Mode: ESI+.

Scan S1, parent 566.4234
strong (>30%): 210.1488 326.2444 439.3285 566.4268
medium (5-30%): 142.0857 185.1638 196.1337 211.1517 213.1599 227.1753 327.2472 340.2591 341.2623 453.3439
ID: Tentative composition C30H56N5O5+. tR 8.8 min.
Assigned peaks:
  566.4268 = C30H56N5O5+ (precursor)
  340.2591 = C18H34N3O3+
  326.2444 = C17H32N3O3+
  227.1753 = C12H23N2O2+
  210.1488 = C12H20NO2+
  196.1337 = C11H18NO2+
  185.1638 = C10H21N2O+

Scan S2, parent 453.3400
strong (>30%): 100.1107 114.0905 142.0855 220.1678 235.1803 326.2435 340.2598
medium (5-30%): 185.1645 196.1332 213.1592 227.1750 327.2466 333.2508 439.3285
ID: Tentative composition C24H45N4O4+. The call may need more than this one scan. tR 8.9 min.
Assigned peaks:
  439.3285 = C23H43N4O4+ (loss of CH2)
  235.1803 = C14H23N2O+
  227.1750 = C12H23N2O2+
  220.1678 = C14H22NO+
  196.1332 = C11H18NO2+
  185.1645 = C10H21N2O+
  114.0905 = C6H12NO+
  100.1107 = C6H14N+
Structure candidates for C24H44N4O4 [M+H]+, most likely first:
  O=C1CCCCC(=O)NCCCCCCNC(=O)CCCCC(=O)NCCCCCCN1: 0.17
  other: 0.83

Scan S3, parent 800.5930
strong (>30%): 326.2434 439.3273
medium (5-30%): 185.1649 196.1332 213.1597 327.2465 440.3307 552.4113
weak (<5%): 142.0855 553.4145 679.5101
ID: Ion C44H78N7O6+, likely [M+H]+ of C44H77N7O6; structure open. tR 8.9 min.
Assigned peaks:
  196.1332 = C11H18NO2+
  185.1649 = C10H21N2O+
Structure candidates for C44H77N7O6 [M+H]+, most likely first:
  CNC(C(=O)NC(C(=O)N(C)C(C(=O)N(C)C(C(=O)N(C)C(C(=O)N(C)C(CC(C)C)C(=O)NCCc1ccccc1)C(C)C)C(C)C)C(C)C)C(C)C)C(C)C (in silico): 0.12
  Rhabdopeptide 5, CNC(CC(C)C)C(=O)N(C)C(C(=O)NC(C(=O)N(C)C(C(=O)N(C)C(C(=O)N(C)C(C(=O)NCCc1ccccc1)C(C)C)C(C)C)C(C)C)C(C)C)C(C)C: 0.06
  other: 0.82

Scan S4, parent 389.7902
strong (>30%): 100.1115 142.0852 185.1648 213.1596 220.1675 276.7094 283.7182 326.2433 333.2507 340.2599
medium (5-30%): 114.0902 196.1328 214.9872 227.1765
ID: Small ions: 100.1115 C6H14N+. tR 8.9 min.

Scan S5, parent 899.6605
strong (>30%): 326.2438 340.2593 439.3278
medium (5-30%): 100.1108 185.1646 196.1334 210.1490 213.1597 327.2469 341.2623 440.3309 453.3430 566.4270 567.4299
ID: [M+H]+ of C49H86N8O7; a weak lead is CNC(C(=O)NC(C(=O)N(C)C(C(=O)N(C)C(C(=O)N(C)C(C(=O)N(C)C(C(=O)N(C)C(C(=O)NCCc1ccccc1)C(C)C)C(C)C)C(C)C)C(C)C)C(C)C)C(C)C)C(C)C or something close to it. tR 8.9 min.
Assigned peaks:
  210.1490 = C12H20NO2+
  196.1334 = C11H18NO2+
  185.1646 = C10H21N2O+
  100.1108 = C6H14N+
Structure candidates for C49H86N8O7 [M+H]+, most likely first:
  CNC(C(=O)NC(C(=O)N(C)C(C(=O)N(C)C(C(=O)N(C)C(C(=O)N(C)C(C(=O)N(C)C(C(=O)NCCc1ccccc1)C(C)C)C(C)C)C(C)C)C(C)C)C(C)C)C(C)C)C(C)C: 0.62
  other: 0.38

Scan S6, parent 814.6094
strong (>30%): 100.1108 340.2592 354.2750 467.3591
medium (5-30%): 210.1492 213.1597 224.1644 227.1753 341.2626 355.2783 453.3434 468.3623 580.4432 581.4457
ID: Tentative composition C45H80N7O6+. tR 9.0 min.
Assigned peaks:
  227.1753 = C12H23N2O2+
  224.1644 = C13H22NO2+
  210.1492 = C12H20NO2+
  100.1108 = C6H14N+

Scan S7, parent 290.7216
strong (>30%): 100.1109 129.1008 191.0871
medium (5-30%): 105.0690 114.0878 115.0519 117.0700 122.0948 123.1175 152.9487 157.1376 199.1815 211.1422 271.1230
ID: Unassigned. tR 9.0 min.

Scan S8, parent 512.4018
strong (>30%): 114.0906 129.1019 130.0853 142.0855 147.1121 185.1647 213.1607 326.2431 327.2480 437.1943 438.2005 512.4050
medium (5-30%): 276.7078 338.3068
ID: Ion C28H54N3O5+, likely [M+H]+ of C28H53N3O5; structure open. A better scan would help confirm this. tR 9.2 min.
Assigned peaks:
  512.4050 = C28H54N3O5+ (precursor)
  338.3068 = C21H40NO2+
  326.2431 = C17H32N3O3+
  185.1647 = C10H21N2O+
  147.1121 = C6H15N2O2+
  130.0853 = C6H12NO2+
  114.0906 = C6H12NO+

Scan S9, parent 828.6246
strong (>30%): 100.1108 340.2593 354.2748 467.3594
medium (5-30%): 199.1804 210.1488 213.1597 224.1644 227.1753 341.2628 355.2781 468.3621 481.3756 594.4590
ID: Tentative composition C46H82N7O6+. tR 9.2 min.
Assigned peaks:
  227.1753 = C12H23N2O2+
  224.1644 = C13H22NO2+
  210.1488 = C12H20NO2+
  199.1804 = C11H23N2O+
  100.1108 = C6H14N+

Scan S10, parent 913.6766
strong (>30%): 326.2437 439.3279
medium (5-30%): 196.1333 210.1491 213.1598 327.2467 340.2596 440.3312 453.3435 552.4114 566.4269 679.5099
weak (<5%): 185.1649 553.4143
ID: Ion C50H89N8O7+, likely [M+H]+ of C50H88N8O7; structure open. A better scan would help confirm this. tR 9.3 min.
Assigned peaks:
  210.1491 = C12H20NO2+
  196.1333 = C11H18NO2+
  185.1649 = C10H21N2O+
Structure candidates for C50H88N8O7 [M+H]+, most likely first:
  CC(C)C(NC(=O)C(C(C)C)N(C)C)C(=O)N(C)C(C(=O)N(C)C(C(=O)N(C)C(C(=O)N(C)C(C(=O)N(C)C(C(=O)NCCc1ccccc1)C(C)C)C(C)C)C(C)C)C(C)C)C(C)C (in silico): 0.10
  CNC(CC(C)C)C(=O)N(C)C(C(=O)NC(C(=O)N(C)C(C(=O)N(C)C(C(=O)N(C)C(C(=O)N(C)C(C(=O)NCCc1ccccc1)C(C)C)C(C)C)C(C)C)C(C)C)C(C)C)C(C)C: 0.05
  other: 0.85

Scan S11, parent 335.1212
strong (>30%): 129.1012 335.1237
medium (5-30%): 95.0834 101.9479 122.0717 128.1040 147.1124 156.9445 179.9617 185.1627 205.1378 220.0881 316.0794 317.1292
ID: Tentative composition C16H19N2O6+. A better scan would help confirm this. tR 9.3 min.

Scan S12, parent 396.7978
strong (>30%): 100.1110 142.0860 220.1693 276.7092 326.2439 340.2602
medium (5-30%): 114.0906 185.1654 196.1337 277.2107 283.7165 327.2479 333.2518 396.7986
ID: Small ions: 100.1110 C6H14N+. tR 9.4 min.

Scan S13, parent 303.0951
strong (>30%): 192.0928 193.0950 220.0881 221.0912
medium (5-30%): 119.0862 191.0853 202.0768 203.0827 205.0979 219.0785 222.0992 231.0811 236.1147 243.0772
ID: Tentative composition C18H16NaO3+. Another ion of the same compound would help confirm this. tR 9.5 min.
Assigned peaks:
  243.0772 = C16H12NaO+ (loss of C2H4O2)
  231.0811 = C17H11O+ (loss of CH5NaO2)
  221.0912 = C14H14NaO+ (loss of C4H2O2)
  191.0853 = C15H11+
  119.0862 = C9H11+

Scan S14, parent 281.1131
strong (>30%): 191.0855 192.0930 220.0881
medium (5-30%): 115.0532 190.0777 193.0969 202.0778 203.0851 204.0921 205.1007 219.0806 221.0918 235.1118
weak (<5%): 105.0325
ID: [M+H]+ of C18H16O3, probably xenofuranone, COC1=C(c2ccccc2)C(Cc2ccccc2)OC1=O. A better scan would help confirm this. tR 9.5 min.
Assigned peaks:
  235.1118 = C17H15O+ (loss of CH2O2)
  219.0806 = C16H11O+ (loss of C2H6O2)
  205.1007 = C16H13+ (loss of C2H4O3)
  203.0851 = C16H11+ (loss of C2H6O3)
  191.0855 = C15H11+ (loss of C3H6O3)
  115.0532 = C9H7+
  105.0325 = C7H5O+
Structure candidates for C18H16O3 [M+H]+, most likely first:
  xenofuranone, COC1=C(c2ccccc2)C(Cc2ccccc2)OC1=O: 0.73
  2-methoxy-5,5-diphenylpenta-2,4-dienoic acid, COC(=CC=C(c1ccccc1)c1ccccc1)C(=O)O: 0.03
  other: 0.24

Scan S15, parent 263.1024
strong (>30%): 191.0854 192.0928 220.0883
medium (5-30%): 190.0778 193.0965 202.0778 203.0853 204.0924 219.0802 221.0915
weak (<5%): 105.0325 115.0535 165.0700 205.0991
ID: Ranked ion formulas (unconfirmed): C18H15O2+, score 0.21; C16H16NaO2+, score 0.09. tR 9.5 min.

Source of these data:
Organism or sample type: Photorhabdus or Xenorhabdus
Instrument: impact
Preparation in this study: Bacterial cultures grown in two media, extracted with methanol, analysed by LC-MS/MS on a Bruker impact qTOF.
Run details: extract: methanol; material: bacterial culture extract; method: Bruker impact qTOF LC-MS/MS
Title: PhotoXeno Thai screen
Keywords: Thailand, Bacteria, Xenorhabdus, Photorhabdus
